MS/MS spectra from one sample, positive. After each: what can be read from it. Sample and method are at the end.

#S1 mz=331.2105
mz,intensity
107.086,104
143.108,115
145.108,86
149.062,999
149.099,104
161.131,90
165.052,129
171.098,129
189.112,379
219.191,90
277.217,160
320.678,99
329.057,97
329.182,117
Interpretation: Tentative composition C17H31O6+. This scan alone may not settle the call. Much of the strong signal is not assigned to this ion. RT 4.6 min.

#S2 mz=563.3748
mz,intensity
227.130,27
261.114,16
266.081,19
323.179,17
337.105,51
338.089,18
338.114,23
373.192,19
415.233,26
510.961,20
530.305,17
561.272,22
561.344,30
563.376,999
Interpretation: Ion formula C27H56NaO10+; adduct and structure open. Another ion of the same compound would help confirm this. RT 4.6 min.

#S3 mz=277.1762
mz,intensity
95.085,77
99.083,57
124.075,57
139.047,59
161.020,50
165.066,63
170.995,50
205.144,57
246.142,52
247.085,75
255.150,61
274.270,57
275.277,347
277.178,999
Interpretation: Tentative composition C15H26NaO3+. This scan alone may not settle the call. RT 4.6 min.

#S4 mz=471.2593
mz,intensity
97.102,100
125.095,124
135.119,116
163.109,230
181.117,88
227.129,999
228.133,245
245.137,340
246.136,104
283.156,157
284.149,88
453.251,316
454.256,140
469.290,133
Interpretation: Tentative composition C24H39O9+. This scan alone may not settle the call. RT 4.6 min.

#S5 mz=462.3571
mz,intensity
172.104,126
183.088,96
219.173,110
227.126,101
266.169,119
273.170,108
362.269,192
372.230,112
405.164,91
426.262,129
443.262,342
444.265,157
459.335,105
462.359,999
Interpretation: Tentative composition C28H48NO4+. RT 4.7 min.

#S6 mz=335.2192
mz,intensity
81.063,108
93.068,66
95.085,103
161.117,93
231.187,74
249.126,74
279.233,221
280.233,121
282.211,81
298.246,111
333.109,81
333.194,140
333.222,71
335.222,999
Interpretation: Low-mass fragments fit 161.117 C8H17O3+. RT 4.7 min.

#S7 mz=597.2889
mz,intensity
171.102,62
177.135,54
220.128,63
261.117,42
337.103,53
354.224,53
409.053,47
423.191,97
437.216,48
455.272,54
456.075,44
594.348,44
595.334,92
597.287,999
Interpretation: Ion formula C28H46NaO12+; adduct and structure open. Another ion of the same compound would help confirm this. RT 4.7 min.

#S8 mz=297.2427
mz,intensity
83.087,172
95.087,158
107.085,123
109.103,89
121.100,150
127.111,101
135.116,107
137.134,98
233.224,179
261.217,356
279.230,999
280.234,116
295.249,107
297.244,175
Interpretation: Ion formula C18H33O3+; adduct and structure open. This scan alone may not settle the call. RT 4.8 min.

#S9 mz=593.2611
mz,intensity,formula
275.089,30,
307.151,28,
308.125,999,C16H20O6+•
309.130,162,
309.202,28,
310.137,36,
326.138,144,C17H21NNaO4+
327.137,50,C21H20NaO2+
332.172,31,
337.103,77,
541.337,27,
556.279,35,
591.321,33,
591.410,73,
Interpretation: Ion formula C34H38N2NaO6+; adduct and structure open. This scan alone may not settle the call. RT 4.8 min.

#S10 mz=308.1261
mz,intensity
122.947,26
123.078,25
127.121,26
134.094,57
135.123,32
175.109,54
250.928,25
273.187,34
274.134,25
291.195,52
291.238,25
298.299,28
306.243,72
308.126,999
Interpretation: Ion formula C17H19NNaO3+; adduct and structure open. Another ion of the same compound would help confirm this. RT 4.8 min.

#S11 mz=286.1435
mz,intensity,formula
84.082,20,
112.075,23,
115.053,59,
135.045,158,C8H7O2+
143.050,54,C10H7O+
150.089,16,
159.041,26,
171.043,74,C11H7O2+
172.048,23,
173.058,38,
201.054,537,C12H9O3+
202.057,72,
267.192,12,
286.143,999,C17H20NO3+ precursor
Interpretation: Ion formula C17H20NO3+; adduct and structure open. This scan alone may not settle the call. RT 4.8 min.

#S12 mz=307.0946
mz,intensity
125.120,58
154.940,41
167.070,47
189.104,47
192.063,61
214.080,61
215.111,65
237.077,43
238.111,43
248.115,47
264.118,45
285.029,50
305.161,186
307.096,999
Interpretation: Unassigned. RT 4.9 min.

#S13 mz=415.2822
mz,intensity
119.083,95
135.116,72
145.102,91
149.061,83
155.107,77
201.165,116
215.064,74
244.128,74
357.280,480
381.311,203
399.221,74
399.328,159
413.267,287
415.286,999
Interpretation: Low-mass fragments fit 155.107 C9H15O2+, 145.102 C11H13+. RT 4.9 min.

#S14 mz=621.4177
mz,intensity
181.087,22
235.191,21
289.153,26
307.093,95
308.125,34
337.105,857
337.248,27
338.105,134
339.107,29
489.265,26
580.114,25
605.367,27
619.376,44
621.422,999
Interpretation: Ion formula C30H62NaO11+; adduct and structure open. Another ion of the same compound would help confirm this. RT 4.9 min.

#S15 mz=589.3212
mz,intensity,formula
125.099,241,
175.095,178,
189.110,270,
213.113,265,C11H17O4+
227.128,999,C12H19O4+
228.134,181,
383.206,426,C20H31O7+
397.223,212,C21H33O7+
401.215,491,
402.218,183,
415.234,534,C21H35O8+
553.303,556,C29H45O10+
571.310,459,
572.314,183,
Interpretation: Tentative composition C29H49O12+. RT 4.9 min.

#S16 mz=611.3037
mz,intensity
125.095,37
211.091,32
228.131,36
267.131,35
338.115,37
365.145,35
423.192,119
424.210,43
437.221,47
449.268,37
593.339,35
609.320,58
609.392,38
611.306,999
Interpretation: Ion formula C29H48NaO12+; adduct and structure open. This scan alone may not settle the call. RT 4.9 min.

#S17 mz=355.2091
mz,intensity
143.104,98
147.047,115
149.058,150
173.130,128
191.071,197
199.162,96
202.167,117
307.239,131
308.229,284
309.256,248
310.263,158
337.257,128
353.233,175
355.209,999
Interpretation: No confident match or formula. RT 5.0 min.

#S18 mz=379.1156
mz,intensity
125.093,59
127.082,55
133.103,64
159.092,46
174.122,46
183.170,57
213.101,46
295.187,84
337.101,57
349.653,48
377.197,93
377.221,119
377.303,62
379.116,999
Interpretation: Tentative composition C20H20NaO6+. This scan alone may not settle the call. RT 5.0 min.

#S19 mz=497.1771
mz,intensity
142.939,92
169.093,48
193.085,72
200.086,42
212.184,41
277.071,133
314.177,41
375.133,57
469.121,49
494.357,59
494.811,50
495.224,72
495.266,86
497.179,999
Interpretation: Tentative composition C25H30NaO9+. This scan alone may not settle the call. RT 5.0 min.

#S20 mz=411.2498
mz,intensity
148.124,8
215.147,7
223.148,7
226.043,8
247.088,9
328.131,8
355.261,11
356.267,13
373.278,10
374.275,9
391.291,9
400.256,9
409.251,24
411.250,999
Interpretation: Tentative composition C24H36NaO4+. This scan alone may not settle the call. RT 5.0 min.

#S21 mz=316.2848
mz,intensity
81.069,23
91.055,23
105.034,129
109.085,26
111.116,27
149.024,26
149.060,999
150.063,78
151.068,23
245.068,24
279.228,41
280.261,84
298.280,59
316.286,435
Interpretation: Tentative composition C18H38NO3+. This scan alone may not settle the call. RT 5.0 min.

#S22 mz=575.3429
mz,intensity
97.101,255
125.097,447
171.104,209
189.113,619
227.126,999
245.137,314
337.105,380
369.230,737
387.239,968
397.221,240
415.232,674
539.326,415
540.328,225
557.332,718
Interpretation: Ion C29H51O11+, likely [M+H]+ of C29H50O11; structure open. RT 5.0 min.

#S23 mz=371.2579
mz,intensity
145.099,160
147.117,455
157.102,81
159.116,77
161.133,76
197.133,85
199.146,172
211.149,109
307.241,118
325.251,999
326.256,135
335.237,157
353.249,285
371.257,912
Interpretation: Ion formula C24H35O3+; adduct and structure open. RT 5.0 min.

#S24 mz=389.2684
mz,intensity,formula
145.102,72,C11H13+
147.117,119,C11H15+
199.148,41,C15H19+
213.163,60,C16H21+
309.260,61,
325.252,359,C23H33O+
326.255,59,
335.235,55,
353.248,191,C24H33O2+
355.265,68,
371.258,999,C24H35O3+
372.261,234,
373.271,103,
389.269,90,C24H37O4+ precursor
Interpretation: Tentatively 3,12-Diketocholanic acid, CC(CCC(=O)O)C1CCC2C3CCC4CC(=O)CCC4(C)C3CC(=O)C12C or a related isomer (C24H36O4, [M+H]+). Likely class: Steroids and steroid derivatives. RT 5.0 min.
Chance of each structure for C24H36O4 [M+H]+: 0.17 3,12-Diketocholanic acid, CC(CCC(=O)O)C1CCC2C3CCC4CC(=O)CCC4(C)C3CC(=O)C12C | 0.05 7,12-Dioxo-5beta-cholan-24-oic acid, CC(CCC(=O)O)C1CCC2C3C(=O)CC4CCCCC4(C)C3CC(=O)C12C | 0.78 not listed

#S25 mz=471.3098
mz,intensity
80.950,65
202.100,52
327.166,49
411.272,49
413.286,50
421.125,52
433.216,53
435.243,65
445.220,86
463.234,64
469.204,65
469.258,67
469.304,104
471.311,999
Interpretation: Tentative composition C27H44NaO5+. Another ion of the same compound would help confirm this. RT 5.0 min.

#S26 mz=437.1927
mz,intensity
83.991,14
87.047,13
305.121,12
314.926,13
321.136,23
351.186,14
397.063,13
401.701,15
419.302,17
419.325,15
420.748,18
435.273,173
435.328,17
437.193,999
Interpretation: Tentative composition C24H30NaO6+. This scan alone may not settle the call. RT 5.0 min.

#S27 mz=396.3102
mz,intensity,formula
81.068,47,
93.070,31,
135.117,82,C10H15+
137.130,51,
149.129,58,
178.168,30,
236.238,999,C16H30N+
237.239,116,
300.283,84,
335.217,34,
377.275,33,
378.301,33,
379.277,29,
396.309,362,C23H42NO4+ precursor
Interpretation: Tentative composition C23H42NO4+. RT 5.0 min.

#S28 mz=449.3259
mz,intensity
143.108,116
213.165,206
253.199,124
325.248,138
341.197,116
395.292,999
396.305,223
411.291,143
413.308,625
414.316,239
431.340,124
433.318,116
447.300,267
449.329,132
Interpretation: Ion formula C27H45O5+; adduct and structure open. RT 5.0 min.

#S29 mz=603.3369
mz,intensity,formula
125.096,189,C8H13O+
153.091,101,C9H13O2+
171.101,158,C9H15O3+
189.114,181,
227.128,822,C12H19O4+
228.130,101,
397.221,452,
398.221,134,
415.233,999,C21H35O8+
416.235,242,
567.315,304,C30H47O10+
568.311,72,
585.327,450,C30H49O11+
586.328,114,
Interpretation: Tentative composition C30H51O12+. RT 5.1 min.

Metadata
Sample origin: Homo sapiens
MS platform: maXis
Run details: material: feces
Data set: Danone fermentation study
Repository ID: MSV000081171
